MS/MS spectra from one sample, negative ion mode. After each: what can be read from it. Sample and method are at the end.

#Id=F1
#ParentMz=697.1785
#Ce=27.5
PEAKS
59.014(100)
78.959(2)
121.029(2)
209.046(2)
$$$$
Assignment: Tentative formulas, best first: C45H30O6P- (100% of fragment height); C20H42O24P- (100% of fragment height). Fragments with one fitting formula: 59.014 C2H3O2-.

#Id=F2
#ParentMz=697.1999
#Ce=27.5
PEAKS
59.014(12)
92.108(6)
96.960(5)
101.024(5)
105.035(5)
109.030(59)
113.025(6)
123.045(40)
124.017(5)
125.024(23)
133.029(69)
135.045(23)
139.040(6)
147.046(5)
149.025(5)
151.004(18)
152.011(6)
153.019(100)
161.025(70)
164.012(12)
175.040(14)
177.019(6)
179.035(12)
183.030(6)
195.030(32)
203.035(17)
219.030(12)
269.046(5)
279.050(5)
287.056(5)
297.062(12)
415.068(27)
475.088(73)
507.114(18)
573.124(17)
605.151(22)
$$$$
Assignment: Tentative formulas, best first: C31H37O18- (96% of fragment height). Top candidate: [M-H]- of C31H38O18. Under C31H37O18-: fragments: 605.151 C28H29O15-, 507.114 C23H23O13-, 475.088 C22H19O12-, 415.068 C20H15O10-, 297.062 C13H13O8-, 287.056 C15H11O6-, 269.046 C15H9O5-, 219.030 C11H7O5-, 203.035 C11H7O4-, 195.030 C9H7O5-, 183.030 C8H7O5-, 179.035 C9H7O4-, 177.019 C9H5O4-, 175.040 C10H7O3-, 161.025 C9H5O3-, 153.019 C7H5O4-, 149.025 C8H5O3-, 147.046 C9H7O2-, 139.040 C7H7O3-, 135.045 C8H7O2-, 133.029 C8H5O2-, 125.024 C6H5O3-, 123.045 C7H7O2-, 113.025 C5H5O3-, 109.030 C6H5O2-, 105.035 C7H5O-, 101.024 C4H5O3-, 59.014 C2H3O2-.

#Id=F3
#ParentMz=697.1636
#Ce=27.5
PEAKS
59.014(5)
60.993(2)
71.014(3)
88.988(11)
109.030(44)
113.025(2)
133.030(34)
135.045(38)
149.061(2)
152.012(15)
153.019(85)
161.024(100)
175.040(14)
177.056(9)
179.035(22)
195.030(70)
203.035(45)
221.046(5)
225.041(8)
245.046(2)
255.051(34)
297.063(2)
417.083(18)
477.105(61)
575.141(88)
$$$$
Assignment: Tentative composition C30H33O19-. Confidence 0.57.
Annotated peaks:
59.014 = C2H3O2-
88.988 = C2HO4-
109.030 = C6H5O2-
133.030 = C8H5O2-
135.045 = C8H7O2-
152.012 = C7H4O4-•
153.019 = C7H5O4-
161.024 = C9H5O3-
175.040 = C10H7O3-
177.056 = C10H9O3-
179.035 = C9H7O4-
195.030 = C9H7O5-
203.035 = C11H7O4-
221.046 = C11H9O5-
225.041 = C10H9O6-
255.051 = C11H11O7-
417.083 = C20H17O10-
477.105 = C22H21O12-
575.141 = C27H27O14-

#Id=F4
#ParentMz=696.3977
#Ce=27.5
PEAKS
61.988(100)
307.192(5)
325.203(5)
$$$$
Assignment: Tentative formulas, best first: C36H58NO12- (86% of fragment height).

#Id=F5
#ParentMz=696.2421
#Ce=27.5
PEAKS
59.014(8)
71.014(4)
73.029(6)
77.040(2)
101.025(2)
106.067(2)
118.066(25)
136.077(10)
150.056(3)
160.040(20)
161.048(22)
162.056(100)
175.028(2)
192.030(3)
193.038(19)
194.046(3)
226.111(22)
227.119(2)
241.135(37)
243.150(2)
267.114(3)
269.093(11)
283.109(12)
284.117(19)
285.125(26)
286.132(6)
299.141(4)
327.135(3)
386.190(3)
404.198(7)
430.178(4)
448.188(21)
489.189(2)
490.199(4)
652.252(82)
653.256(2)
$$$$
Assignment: Mass differences fit CO2 to 652.252. Fragments with one fitting formula: 136.077 C8H10NO-, 118.066 C8H8N-, 73.029 C3H5O2-, 59.014 C2H3O2-.

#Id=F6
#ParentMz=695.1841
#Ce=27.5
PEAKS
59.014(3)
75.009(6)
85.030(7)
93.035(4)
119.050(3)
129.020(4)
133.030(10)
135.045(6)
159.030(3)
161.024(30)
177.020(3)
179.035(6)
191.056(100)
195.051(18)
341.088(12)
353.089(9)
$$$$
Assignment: Ion C31H35O18-, likely [M-H]- of C31H36O18; structure open. Confidence 0.72.
Annotated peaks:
75.009 = C2H3O3-
85.030 = C4H5O2-
133.030 = C8H5O2-
135.045 = C8H7O2-
161.024 = C9H5O3-
179.035 = C9H7O4-
191.056 = C7H11O6-
195.051 = C6H11O7-
341.088 = C15H17O9-
353.089 = C16H17O9-

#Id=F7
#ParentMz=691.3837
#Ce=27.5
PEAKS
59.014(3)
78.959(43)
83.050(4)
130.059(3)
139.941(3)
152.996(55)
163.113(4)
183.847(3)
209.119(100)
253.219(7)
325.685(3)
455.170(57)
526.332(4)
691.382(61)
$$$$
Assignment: Tentative composition C34H60O12P-.
Annotated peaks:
78.959 = O3P-
152.996 = C3H6O5P-
209.119 = C12H17O3-
455.170 = C18H32O11P-
691.382 = C34H60O12P- precursor

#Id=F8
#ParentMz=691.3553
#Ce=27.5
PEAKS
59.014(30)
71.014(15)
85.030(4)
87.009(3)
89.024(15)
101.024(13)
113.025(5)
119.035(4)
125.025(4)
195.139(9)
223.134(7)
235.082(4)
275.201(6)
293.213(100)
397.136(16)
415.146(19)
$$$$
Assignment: Tentative composition C33H55O15-. Confidence 0.80.
Annotated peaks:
59.014 = C2H3O2-
71.014 = C3H3O2-
85.030 = C4H5O2-
89.024 = C3H5O3-
101.024 = C4H5O3-
113.025 = C5H5O3-
119.035 = C4H7O4-
125.025 = C6H5O3-
195.139 = C12H19O2-
223.134 = C13H19O3-
293.213 = C18H29O3-
397.136 = C15H25O12-
415.146 = C15H27O13-

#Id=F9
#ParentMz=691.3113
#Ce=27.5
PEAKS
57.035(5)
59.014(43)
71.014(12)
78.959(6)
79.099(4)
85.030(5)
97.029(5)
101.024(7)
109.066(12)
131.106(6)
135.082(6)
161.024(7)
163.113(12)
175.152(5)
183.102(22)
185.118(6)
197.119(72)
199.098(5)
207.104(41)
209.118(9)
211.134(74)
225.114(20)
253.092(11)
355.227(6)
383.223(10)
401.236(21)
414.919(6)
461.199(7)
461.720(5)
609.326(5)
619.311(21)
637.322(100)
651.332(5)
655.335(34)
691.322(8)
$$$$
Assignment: Mass differences fit HCl to 655.335. Fragments with one fitting formula: 163.113 C11H15O-, 135.082 C9H11O-, 109.066 C7H9O-, 101.024 C4H5O3-, 97.029 C5H5O2-, 71.014 C3H3O2-, 59.014 C2H3O2-, 57.035 C3H5O-.

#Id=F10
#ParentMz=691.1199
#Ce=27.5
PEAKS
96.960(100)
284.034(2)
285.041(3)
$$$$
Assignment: Tentative formulas, best first: C27H31O19S- (100% of fragment height).

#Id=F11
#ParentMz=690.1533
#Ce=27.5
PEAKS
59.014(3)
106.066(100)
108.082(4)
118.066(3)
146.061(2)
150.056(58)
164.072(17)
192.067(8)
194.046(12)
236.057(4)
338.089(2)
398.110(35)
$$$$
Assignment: Tentative formulas, best first: C27H32NO20- (100% of fragment height); C38H29NO10P- (100% of fragment height). Top candidate: [M-H]- of C27H33NO20. Under C27H32NO20-: fragments: 398.110 C17H20NO10-, 194.046 C9H8NO4-, 192.067 C10H10NO3-, 164.072 C9H10NO2-, 150.056 C8H8NO2-, 108.082 C7H10N-, 106.066 C7H8N-.

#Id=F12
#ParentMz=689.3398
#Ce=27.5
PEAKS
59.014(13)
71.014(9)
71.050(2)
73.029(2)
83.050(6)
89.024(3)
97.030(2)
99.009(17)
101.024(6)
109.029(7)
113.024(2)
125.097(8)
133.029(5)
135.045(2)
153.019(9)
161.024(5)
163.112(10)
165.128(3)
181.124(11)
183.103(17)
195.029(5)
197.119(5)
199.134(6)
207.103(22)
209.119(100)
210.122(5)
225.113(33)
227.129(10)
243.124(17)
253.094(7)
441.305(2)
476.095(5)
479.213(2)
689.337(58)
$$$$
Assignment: A weak lead: MGDG 24:4;O5, C33H54O15, [M-H]-. Confidence 0.72.
Annotated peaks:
59.014 = C2H3O2-
71.014 = C3H3O2-
83.050 = C5H7O-
99.009 = C4H3O3-
101.024 = C4H5O3-
109.029 = C6H5O2-
125.097 = C8H13O-
133.029 = C8H5O2-
153.019 = C7H5O4-
161.024 = C9H5O3-
163.112 = C11H15O-
181.124 = C11H17O2-
183.103 = C10H15O3-
195.029 = C9H7O5-
197.119 = C11H17O3-
199.134 = C11H19O3-
207.103 = C12H15O3-
209.119 = C12H17O3-
225.113 = C12H17O4-
227.129 = C12H19O4-
243.124 = C12H19O5-
253.094 = C9H17O8-
689.337 = C33H53O15- precursor

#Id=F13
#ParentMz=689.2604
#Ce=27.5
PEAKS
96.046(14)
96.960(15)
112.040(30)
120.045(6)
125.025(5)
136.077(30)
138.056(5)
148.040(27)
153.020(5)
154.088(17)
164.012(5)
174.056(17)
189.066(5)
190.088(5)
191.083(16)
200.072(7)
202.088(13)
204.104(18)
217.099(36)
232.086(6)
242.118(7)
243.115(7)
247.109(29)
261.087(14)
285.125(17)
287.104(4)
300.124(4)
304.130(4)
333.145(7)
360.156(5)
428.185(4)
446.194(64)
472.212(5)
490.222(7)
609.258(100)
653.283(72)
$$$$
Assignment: Mass differences fit HCl to 653.283. Fragments with one fitting formula: 154.088 C8H12NO2-, 148.040 C8H6NO2-, 136.077 C8H10NO-, 125.025 C6H5O3-, 112.040 C5H6NO2-, 96.046 C5H6NO-.

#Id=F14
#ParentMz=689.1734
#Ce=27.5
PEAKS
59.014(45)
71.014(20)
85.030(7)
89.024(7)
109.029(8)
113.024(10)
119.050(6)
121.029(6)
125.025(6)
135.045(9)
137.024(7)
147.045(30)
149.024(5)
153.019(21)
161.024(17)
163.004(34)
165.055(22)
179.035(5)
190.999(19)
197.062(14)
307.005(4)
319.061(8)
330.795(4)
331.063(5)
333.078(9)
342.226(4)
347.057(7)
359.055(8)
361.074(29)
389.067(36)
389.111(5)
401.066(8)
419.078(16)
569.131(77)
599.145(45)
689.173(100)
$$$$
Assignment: Fragments with one fitting formula: 125.025 C6H5O3-, 119.050 C8H7O-, 113.024 C5H5O3-, 109.029 C6H5O2-, 89.024 C3H5O3-, 85.030 C4H5O2-, 71.014 C3H3O2-, 59.014 C2H3O2-.

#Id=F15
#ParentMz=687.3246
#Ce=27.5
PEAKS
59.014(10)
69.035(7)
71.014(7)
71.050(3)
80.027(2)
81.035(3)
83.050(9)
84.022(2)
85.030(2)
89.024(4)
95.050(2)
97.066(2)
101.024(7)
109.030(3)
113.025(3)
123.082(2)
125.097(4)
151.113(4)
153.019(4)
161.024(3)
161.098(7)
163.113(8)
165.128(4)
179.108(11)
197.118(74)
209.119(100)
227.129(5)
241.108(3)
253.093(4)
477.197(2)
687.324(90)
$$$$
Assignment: Ion C33H51O15-, likely [M-H]- of C33H52O15; structure open. Confidence 0.86.
Annotated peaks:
59.014 = C2H3O2-
69.035 = C4H5O-
71.014 = C3H3O2-
83.050 = C5H7O-
89.024 = C3H5O3-
101.024 = C4H5O3-
161.098 = C11H13O-
163.113 = C11H15O-
165.128 = C11H17O-
179.108 = C11H15O2-
197.118 = C11H17O3-
209.119 = C12H17O3-
227.129 = C12H19O4-
253.093 = C9H17O8-
687.324 = C33H51O15- precursor

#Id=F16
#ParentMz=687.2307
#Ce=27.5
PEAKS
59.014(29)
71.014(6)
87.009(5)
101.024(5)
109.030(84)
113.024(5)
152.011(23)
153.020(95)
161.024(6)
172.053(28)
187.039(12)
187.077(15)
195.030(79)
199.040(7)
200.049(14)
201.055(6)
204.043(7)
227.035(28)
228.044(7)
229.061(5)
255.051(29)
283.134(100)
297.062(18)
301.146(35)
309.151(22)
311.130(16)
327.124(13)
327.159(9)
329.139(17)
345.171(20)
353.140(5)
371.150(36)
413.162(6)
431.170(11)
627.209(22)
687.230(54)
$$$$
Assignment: Tentative formulas, best first: C34H39O15- (96% of fragment height). Top candidate: [M-H]- of C34H40O15. Under C34H39O15-: fragments: 627.209 C32H35O13-, 431.170 C23H27O8-, 413.162 C23H25O7-, 371.150 C21H23O6-, 353.140 C21H21O5-, 345.171 C20H25O5-, 329.139 C19H21O5-, 327.124 C19H19O5-, 311.130 C19H19O4-, 301.146 C18H21O4-, 297.062 C13H13O8-, 283.134 C18H19O3-, 255.051 C11H11O7-, 227.035 C13H7O4-, 199.040 C12H7O3-, 195.030 C9H7O5-, 187.077 C12H11O2-, 161.024 C9H5O3-, 153.020 C7H5O4-, 113.024 C5H5O3-, 109.030 C6H5O2-, 101.024 C4H5O3-, 87.009 C3H3O3-, 71.014 C3H3O2-, 59.014 C2H3O2-. Mass differences fit C2H4O2 to 627.209.

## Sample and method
Source given for the study: Alsophila spinulosa
MS platform: Q Exactive
Dataset: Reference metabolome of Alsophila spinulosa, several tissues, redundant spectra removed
